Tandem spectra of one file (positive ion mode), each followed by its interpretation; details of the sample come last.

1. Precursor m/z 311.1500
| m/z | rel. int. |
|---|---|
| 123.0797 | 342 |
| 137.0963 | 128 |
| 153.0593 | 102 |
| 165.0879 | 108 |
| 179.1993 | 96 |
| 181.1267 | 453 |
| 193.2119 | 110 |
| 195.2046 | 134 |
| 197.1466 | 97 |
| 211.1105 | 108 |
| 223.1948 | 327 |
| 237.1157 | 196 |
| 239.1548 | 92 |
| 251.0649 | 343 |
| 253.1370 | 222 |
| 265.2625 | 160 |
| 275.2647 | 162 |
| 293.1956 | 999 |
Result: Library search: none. No formula scored well. By mass alone: 137.0963 C9H13O+. Eluted at 166 s.

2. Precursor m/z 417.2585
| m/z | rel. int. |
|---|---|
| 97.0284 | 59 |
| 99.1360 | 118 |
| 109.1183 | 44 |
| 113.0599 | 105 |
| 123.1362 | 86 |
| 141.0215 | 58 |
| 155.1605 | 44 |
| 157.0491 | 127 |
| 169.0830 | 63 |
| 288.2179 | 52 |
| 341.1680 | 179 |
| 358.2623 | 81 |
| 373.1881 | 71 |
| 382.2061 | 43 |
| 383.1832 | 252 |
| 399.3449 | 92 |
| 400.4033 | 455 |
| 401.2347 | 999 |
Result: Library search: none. No formula scored well. By mass alone: 157.0491 C7H9O4+, 113.0599 C6H9O2+, 97.0284 C5H5O2+. Eluted at 409 s.

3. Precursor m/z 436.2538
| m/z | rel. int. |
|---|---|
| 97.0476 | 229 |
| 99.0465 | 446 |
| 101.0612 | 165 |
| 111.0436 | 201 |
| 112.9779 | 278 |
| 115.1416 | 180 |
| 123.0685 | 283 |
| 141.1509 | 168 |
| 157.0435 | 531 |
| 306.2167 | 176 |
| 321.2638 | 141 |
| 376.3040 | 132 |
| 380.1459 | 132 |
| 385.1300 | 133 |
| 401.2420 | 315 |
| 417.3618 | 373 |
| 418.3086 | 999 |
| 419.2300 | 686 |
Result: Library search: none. No formula scored well. By mass alone: 111.0436 C6H7O2+. Eluted at 151 s.

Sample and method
Acquired on: LTQ Velos ETD
Study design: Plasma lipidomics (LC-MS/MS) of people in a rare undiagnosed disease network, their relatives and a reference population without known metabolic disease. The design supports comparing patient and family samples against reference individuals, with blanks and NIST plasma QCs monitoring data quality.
Run details: run type: blank; method: LC-MS/MS lipidomics positive mode
Data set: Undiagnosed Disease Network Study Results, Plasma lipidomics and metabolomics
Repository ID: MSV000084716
